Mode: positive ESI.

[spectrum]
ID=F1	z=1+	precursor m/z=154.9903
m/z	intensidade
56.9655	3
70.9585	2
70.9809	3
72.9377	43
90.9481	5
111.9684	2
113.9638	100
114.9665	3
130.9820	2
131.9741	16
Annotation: Likely inorganic or metal-containing ion. Confidence 0.80. RT 27.7 min.

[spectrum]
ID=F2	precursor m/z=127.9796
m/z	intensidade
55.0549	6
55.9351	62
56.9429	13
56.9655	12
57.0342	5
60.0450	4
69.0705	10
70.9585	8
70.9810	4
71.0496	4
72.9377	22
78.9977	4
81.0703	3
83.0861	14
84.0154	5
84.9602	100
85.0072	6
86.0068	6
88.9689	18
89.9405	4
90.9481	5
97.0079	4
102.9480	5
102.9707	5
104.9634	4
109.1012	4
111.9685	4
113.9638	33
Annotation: Likely inorganic or metal-containing ion. Confidence 0.80. RT 27.7 min.

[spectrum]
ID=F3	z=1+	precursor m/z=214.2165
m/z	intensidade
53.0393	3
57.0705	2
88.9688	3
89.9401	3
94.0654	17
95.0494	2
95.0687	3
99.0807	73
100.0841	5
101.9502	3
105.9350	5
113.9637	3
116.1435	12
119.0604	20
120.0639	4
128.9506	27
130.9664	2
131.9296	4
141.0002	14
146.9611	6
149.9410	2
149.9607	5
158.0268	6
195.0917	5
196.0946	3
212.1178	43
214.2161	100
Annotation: Ion formula probably C13H28NO+. RT 27.8 min.

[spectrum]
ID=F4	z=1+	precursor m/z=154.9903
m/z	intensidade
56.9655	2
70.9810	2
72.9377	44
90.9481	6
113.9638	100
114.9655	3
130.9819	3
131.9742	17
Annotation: Likely inorganic or metal-containing ion. Confidence 0.80. RT 27.8 min.

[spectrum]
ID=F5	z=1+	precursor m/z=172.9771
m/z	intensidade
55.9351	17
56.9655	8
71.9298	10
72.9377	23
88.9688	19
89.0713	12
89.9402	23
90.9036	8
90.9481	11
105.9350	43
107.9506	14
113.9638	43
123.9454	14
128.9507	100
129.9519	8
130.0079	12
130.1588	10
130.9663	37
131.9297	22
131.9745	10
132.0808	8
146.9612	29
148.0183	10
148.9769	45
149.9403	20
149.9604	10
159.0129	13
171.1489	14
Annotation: Likely inorganic or metal-containing ion. Confidence 0.80. RT 27.8 min.

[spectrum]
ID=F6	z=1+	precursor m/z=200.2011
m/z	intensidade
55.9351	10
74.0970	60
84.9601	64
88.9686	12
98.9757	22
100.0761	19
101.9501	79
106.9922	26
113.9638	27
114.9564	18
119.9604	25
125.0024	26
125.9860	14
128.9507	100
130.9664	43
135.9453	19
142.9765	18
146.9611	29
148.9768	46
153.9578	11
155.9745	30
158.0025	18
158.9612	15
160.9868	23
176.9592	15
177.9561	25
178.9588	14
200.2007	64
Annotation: C12H26NO+; most likely C12H25NO as [M+H]+. No structure assigned. Much of the strong signal is not assigned to this ion. RT 27.7 min.

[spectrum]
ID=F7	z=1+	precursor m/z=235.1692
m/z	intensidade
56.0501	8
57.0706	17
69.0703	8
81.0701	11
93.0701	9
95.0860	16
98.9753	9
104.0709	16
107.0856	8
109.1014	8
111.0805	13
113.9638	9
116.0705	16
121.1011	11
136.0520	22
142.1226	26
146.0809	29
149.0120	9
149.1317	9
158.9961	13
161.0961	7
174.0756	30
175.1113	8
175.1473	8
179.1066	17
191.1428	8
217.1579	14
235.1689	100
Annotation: C15H23O2+; most likely C15H22O2 as [M+H]+. No structure assigned. Confidence 0.71. RT 27.8 min.
Peaks:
- m/z 235.1689 C15H23O2+ (precursor)
- m/z 191.1428 C13H19O+ (loss of C2H4O)
- m/z 179.1066 C11H15O2+ (loss of C4H8)
- m/z 175.1113 C12H15O+ (loss of C3H8O)
- m/z 161.0961 C11H13O+ (loss of C4H10O)
- m/z 149.1317 C11H17+ (loss of C4H6O2)
- m/z 136.0520 C8H8O2+•
- m/z 121.1011 C9H13+ (loss of C6H10O2)
- m/z 111.0805 C7H11O+ (loss of C8H12O)
- m/z 109.1014 C8H13+ (loss of C7H10O2)
- m/z 107.0856 C8H11+ (loss of C7H12O2)
- m/z 95.0860 C7H11+ (loss of C8H12O2)
- m/z 93.0701 C7H9+ (loss of C8H14O2)
- m/z 81.0701 C6H9+ (loss of C9H14O2)
- m/z 69.0703 C5H9+ (loss of C10H14O2)
- m/z 57.0706 C4H9+ (loss of C11H14O2)

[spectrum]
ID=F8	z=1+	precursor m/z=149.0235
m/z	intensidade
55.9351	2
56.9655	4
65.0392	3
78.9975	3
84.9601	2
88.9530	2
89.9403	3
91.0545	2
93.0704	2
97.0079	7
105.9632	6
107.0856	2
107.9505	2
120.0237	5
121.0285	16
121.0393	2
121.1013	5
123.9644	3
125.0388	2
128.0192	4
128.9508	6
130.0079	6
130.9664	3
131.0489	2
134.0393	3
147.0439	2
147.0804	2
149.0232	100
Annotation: Ion formula C8H5O3+; adduct and structure open. RT 27.7 min.

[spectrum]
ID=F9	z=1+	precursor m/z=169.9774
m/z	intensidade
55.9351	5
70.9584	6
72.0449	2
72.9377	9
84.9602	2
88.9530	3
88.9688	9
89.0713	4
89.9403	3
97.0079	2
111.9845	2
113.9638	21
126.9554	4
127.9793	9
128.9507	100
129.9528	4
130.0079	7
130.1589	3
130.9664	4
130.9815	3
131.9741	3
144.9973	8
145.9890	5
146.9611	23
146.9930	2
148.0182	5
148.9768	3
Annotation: Likely inorganic or metal-containing ion. Confidence 0.80. RT 27.8 min.

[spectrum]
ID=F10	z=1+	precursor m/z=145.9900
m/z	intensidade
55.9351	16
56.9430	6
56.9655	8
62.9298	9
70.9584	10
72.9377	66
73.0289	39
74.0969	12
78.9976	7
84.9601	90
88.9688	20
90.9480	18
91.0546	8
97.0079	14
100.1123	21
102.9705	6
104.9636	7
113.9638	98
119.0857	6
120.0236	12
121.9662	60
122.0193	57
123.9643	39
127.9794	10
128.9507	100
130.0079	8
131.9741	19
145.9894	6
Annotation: Likely inorganic or metal-containing ion. Confidence 0.80. RT 27.7 min.

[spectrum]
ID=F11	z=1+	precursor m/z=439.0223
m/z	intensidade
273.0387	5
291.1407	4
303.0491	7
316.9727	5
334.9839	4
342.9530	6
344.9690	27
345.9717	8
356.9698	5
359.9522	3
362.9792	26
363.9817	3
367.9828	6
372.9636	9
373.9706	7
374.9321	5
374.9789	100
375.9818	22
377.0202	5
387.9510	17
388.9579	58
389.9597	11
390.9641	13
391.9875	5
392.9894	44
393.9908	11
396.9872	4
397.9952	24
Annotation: Likely inorganic or metal-containing ion. Confidence 0.80. RT 27.7 min.

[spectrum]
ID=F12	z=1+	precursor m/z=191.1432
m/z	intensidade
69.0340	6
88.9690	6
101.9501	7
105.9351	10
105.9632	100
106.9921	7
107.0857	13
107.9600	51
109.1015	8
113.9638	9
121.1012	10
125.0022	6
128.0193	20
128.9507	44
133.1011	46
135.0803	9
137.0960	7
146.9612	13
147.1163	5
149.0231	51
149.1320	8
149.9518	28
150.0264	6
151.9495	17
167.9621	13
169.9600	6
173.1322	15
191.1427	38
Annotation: Ion formula probably C13H19O+. Much of the strong signal is not assigned to this ion. RT 27.7 min.

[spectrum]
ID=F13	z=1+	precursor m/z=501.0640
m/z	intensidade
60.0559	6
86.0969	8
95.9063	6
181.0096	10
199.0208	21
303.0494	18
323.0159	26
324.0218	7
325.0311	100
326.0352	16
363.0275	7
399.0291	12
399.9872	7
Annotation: Ion formula C21H18NaO13+; adduct and structure open. Another ion of the same compound would help confirm this. RT 27.7 min.

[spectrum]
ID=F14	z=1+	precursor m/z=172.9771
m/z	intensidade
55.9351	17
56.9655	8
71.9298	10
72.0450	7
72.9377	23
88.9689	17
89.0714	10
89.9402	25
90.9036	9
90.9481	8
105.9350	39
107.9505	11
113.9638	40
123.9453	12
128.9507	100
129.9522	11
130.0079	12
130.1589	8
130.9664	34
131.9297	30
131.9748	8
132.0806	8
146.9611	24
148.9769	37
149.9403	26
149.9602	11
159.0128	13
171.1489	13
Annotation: Likely inorganic or metal-containing ion. Confidence 0.80. RT 27.7 min.

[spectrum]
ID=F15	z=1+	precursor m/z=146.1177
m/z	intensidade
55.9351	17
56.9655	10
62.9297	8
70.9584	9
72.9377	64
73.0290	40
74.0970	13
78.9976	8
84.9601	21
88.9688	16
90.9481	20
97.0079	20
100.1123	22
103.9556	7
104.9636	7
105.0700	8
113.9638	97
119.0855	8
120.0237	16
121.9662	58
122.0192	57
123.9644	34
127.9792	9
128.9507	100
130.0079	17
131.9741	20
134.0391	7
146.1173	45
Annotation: Ion formula probably C7H16NO2+. Much of the strong signal is not assigned to this ion. RT 27.9 min.

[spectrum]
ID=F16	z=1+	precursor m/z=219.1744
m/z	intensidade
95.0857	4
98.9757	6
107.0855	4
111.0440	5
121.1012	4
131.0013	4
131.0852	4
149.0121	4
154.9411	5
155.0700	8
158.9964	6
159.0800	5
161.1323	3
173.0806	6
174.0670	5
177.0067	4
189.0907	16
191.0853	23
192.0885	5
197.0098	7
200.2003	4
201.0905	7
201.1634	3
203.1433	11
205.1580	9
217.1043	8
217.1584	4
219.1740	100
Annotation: Ion formula probably C15H23O+. RT 27.8 min.

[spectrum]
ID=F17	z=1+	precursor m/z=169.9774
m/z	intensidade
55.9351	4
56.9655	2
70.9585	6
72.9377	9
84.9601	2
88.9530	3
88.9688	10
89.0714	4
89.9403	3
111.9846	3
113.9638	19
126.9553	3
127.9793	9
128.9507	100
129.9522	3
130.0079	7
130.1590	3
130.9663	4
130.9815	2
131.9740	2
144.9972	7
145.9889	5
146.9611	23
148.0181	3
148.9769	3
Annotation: Likely inorganic or metal-containing ion. Confidence 0.80. RT 27.7 min.

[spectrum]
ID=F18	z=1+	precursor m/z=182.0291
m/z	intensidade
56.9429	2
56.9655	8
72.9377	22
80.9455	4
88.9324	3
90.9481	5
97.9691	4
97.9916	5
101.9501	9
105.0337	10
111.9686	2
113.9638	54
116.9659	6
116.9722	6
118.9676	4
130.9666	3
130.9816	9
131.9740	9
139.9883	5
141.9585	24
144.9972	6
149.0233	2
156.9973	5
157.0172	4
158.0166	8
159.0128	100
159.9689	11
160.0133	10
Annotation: Likely inorganic or metal-containing ion. Confidence 0.80. RT 27.8 min.

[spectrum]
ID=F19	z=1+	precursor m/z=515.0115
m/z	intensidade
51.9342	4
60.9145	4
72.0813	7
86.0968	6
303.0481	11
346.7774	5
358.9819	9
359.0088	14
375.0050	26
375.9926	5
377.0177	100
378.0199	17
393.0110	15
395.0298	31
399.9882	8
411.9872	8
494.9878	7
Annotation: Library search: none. Formula: undetermined. By mass alone: 86.0968 C5H12N+, 72.0813 C4H10N+. RT 27.7 min.

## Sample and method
Species: Nelumbo nucifera
Mass spectrometer: Q Exactive
Study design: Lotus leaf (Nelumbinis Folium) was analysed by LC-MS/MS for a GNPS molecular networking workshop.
Material: leaf
Method: Q Exactive
Dataset: Workshop molecular network
